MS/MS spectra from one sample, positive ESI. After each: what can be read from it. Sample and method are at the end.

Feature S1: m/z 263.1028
91.055	100	C7H7+
105.033	5	C7H5O+
120.080	23	C8H10N+
130.066	37	C9H8N+
147.091	25	C9H11N2+
149.011	8
157.077	20	C10H9N2+
158.061	17	C10H8NO+
172.077	6	C11H10NO+ (C2H5NO3 lost)
175.086	92	C10H11N2O+ (C3H4O3 lost)
176.092	6
197.012	5
203.082	28	C11H11N2O2+ (C2H4O2 lost)
245.093	11	C13H13N2O3+ (H2O lost)
Annotation: [M+H]+ of C13H14N2O4; probably O=C(O)CC1NC(=O)C(Cc2ccccc2)NC1=O or a near isomer. Estimated probability 0.70. Observed at 2.0 min.
Candidates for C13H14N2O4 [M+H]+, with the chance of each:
- O=C(O)CC1NC(=O)C(Cc2ccccc2)NC1=O, p=0.70
- 6-amino-3-benzyl-1,4-oxazocane-2,5,8-trione, NC1CC(=O)OC(=O)C(Cc2ccccc2)NC1=O, p=0.04
- other, p=0.26

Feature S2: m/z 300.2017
86.097	9
89.060	27	C4H9O2+
105.034	6	C7H5O+
113.107	9
116.067	4
122.037	6
133.087	14	C6H13O3+
137.060	100	C8H9O2+
141.103	33
169.098	7
177.111	8
211.109	11
281.143	5
285.072	5
Annotation: Likely Hexaethylene glycol, OCCOCCOCCOCCOCCOCCO (C12H26O7, [M+NH4]+). Estimated probability 0.89. Observed at 2.1 min.
Candidates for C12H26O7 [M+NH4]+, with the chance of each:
- Hexaethylene glycol, OCCOCCOCCOCCOCCOCCO, p=0.89
- other, p=0.11

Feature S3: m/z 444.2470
108.082	2
125.108	46	C7H13N2+
126.110	7
133.062	9	C4H9N2O3+
153.103	49	C8H13N2O+
154.106	7
181.098	100	C9H13N2O2+
182.101	9
203.109	2
233.079	12
235.093	3
265.146	4
Annotation: Best ion formula, uncertain: C19H34N5O7+. This scan alone may not settle the call. Estimated probability 0.73. Observed at 2.0 min.

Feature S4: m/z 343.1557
105.034	98	C7H5O+
106.037	5
123.044	3
125.061	3
139.039	3
149.060	3
153.054	23	C8H9O3+
154.063	9
163.076	100	C10H11O2+
164.082	4
170.059	3
181.049	7	C9H9O4+
185.082	27	C9H13O4+
215.022	3
Annotation: Tentatively Di(propylene glycol) dibenzoate, CC(COCC(C)OC(=O)c1ccccc1)OC(=O)c1ccccc1 (C20H22O5, [M+H]+). Estimated probability 0.58. Observed at 2.3 min.
Candidates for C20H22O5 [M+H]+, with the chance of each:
- Di(propylene glycol) dibenzoate, CC(COCC(C)OC(=O)c1ccccc1)OC(=O)c1ccccc1, p=0.58
- 2-(2-benzoyloxypropoxy)propyl benzoate, CC(COC(=O)c1ccccc1)OCC(C)OC(=O)c1ccccc1, p=0.11
- 3-(3-benzoyloxypropoxy)propyl benzoate, O=C(OCCCOCCCOC(=O)c1ccccc1)c1ccccc1, p=0.10
- 2-(1-benzoyloxypropan-2-yloxy)propyl benzoate, CC(COC(=O)c1ccccc1)OC(C)COC(=O)c1ccccc1, p=0.09
- other, p=0.12

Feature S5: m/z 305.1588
105.035	3	C7H5O+
122.035	4
137.060	65	C8H9O2+
138.063	6
149.013	2
153.070	2
181.065	3
198.063	2
213.092	2
215.026	3
217.043	2
241.089	1
258.094	1
305.158	100	C12H26NaO7+ (precursor)
Annotation: Likely Hexaethylene glycol, OCCOCCOCCOCCOCCOCCO (C12H26O7, [M+Na]+). Another ion of the same compound would help confirm this. Estimated probability 0.79. Observed at 2.1 min.

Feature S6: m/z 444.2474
86.098	10	C5H12N+
114.092	30	C6H12NO+
125.108	8	C7H13N2+
133.061	27	C4H9N2O3+
143.119	29	C7H15N2O+
153.105	9
171.113	66	C8H15N2O2+
172.116	6
181.096	23
185.129	7	C9H17N2O2+
199.109	100	C9H15N2O3+
200.112	15
233.079	17
284.198	8	C14H26N3O3+
Annotation: Likely formula C19H33N5O7 ([M+H]+, ion C19H34N5O7+). Estimated probability 0.82. Observed at 2.2 min.

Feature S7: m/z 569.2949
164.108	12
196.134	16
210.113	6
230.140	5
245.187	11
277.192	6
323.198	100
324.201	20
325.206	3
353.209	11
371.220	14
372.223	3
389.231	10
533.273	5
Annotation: Losses from the precursor: C6H12O6 to 389.231, C12H20O10 to 245.187. Tentative formulas, best first: C24H45N2O13+ (score 0.09, explains 100%). Observed at 2.3 min.

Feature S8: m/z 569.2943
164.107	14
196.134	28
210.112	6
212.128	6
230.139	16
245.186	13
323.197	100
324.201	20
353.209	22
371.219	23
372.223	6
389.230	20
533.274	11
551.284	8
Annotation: Losses from the precursor: 2 H2O to 533.274, C6H12O6 to 389.230, C12H20O10 to 245.186. Tentative formulas, best first: C24H45N2O13+ (score 0.13, explains 100%). Observed at 2.0 min.

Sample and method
Species: Homo sapiens
Acquired on: maXis
Study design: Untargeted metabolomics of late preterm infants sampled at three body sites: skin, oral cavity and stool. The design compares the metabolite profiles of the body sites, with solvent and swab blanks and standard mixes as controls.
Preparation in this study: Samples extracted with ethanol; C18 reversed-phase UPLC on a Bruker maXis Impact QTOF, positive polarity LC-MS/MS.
Method: C18 RP-UPLC maXis Impact positive mode
Clinical group: healthy late preterm infant
Material: feces
Repository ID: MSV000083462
